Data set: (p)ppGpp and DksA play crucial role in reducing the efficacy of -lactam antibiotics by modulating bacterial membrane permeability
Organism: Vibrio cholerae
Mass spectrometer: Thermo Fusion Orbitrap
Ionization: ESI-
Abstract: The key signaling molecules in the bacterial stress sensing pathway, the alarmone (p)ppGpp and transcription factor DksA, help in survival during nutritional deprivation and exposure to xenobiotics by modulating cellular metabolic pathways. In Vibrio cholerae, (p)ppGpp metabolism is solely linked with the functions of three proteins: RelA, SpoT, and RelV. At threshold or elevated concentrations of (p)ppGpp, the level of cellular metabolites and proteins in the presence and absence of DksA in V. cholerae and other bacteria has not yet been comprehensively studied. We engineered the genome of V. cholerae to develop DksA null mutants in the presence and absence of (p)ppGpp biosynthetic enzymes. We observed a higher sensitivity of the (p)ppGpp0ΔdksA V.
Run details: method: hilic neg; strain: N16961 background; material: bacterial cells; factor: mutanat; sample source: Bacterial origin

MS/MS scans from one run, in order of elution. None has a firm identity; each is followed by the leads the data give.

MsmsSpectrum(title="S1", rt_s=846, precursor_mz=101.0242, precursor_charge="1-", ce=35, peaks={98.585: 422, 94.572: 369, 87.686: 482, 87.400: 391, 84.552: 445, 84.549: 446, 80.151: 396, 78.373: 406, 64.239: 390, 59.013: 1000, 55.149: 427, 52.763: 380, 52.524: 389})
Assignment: Composition C4H5O3-; not identified further. A better scan would help confirm this. Much of the strong signal is not assigned to this ion.

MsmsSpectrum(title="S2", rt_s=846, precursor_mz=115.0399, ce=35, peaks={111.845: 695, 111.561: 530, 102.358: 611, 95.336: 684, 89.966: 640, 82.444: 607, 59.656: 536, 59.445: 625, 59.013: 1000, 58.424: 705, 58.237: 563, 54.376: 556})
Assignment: Composition C5H7O3-; not identified further. A better scan would help confirm this. Much of the strong signal is not assigned to this ion. The spectrum may be mixed.

MsmsSpectrum(title="S3", rt_s=847, precursor_mz=127.0011, ce=35, peaks={93.358: 161, 72.884: 162, 59.014: (1000, "C2H3O2- loss of CHNaO2"), 58.323: 165, 55.800: 179})
Assignment: Ion C3H4NaO4-, likely [M+Na-2H]- of C3H6O4; structure open. This ion alone may not settle the call.

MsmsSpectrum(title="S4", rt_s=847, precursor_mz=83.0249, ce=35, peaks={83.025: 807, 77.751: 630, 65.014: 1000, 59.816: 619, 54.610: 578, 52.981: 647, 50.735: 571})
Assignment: Composition C3H3N2O-; not identified further. A better scan would help confirm this. Much of the strong signal is not assigned to this ion.

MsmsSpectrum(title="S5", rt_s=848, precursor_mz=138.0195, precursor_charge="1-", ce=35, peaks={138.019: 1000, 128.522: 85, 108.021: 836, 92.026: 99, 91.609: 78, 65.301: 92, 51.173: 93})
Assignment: [M-H]- of C6H5NO3; best candidate, uncertain: 4-Nitrophenol, O=[N+]([O-])c1ccc(O)cc1.

MsmsSpectrum(title="S6", rt_s=848, precursor_mz=96.9696, ce=35, peaks={96.969: (112, "precursor"), 91.859: 92, 91.057: 100, 78.959: (736, "CClO2- loss of H2O"), 77.963: 90, 64.979: 80, 60.993: (1000, "CHO3- loss of HCl")})
Assignment: Ion formula probably CH2ClO3-. A better scan would help confirm this.

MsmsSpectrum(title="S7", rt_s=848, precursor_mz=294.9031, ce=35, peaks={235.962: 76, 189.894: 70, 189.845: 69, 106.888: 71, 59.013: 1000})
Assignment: Reads as salt cluster ion (C4H6O8ClK2-). A better scan would help confirm this.

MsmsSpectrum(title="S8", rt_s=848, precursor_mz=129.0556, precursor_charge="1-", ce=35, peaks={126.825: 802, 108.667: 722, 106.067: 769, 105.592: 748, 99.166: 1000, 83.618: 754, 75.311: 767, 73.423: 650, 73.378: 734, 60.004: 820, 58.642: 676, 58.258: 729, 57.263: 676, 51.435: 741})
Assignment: Composition C6H9O3-; not identified further. A better scan would help confirm this. Much of the strong signal is not assigned to this ion.

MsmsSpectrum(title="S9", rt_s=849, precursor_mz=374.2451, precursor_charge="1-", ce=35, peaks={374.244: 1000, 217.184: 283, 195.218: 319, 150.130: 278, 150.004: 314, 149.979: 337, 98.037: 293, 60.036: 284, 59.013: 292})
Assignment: Ion formula probably C21H32N3O3-. This ion alone may not settle the call.

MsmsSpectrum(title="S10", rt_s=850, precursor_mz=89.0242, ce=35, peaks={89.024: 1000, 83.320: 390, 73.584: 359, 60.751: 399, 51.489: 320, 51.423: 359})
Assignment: Composition C3H5O3-; not identified further. May be an in-source fragment. Much of the strong signal is not assigned to this ion.

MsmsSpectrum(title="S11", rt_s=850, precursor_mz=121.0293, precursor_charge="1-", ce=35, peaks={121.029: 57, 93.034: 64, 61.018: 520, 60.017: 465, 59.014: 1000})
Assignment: Ion C7H5O2-, likely [M-H]- of C7H6O2; structure open.

MsmsSpectrum(title="S12", rt_s=851, precursor_mz=105.0191, precursor_charge="1-", ce=35, peaks={59.014: (1000, "C2H3O2- loss of CH2O2")})
Assignment: Ion formula probably C3H5O4-.

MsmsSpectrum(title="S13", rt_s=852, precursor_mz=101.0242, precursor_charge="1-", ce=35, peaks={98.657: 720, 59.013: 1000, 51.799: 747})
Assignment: Composition C4H5O3-; not identified further. A better scan would help confirm this. Much of the strong signal is not assigned to this ion.

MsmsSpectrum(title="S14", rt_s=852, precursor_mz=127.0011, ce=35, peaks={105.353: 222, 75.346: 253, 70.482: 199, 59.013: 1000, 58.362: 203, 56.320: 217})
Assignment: Composition C3H4NaO4-; not identified further. This ion alone may not settle the call. Much of the strong signal is not assigned to this ion.

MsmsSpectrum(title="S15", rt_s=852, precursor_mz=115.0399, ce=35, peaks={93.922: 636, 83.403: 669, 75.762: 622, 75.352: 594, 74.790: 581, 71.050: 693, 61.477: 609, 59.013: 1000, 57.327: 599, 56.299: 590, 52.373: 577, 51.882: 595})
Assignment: Ion formula probably C5H7O3-. Much of the strong signal is not assigned to this ion. The spectrum may be mixed.
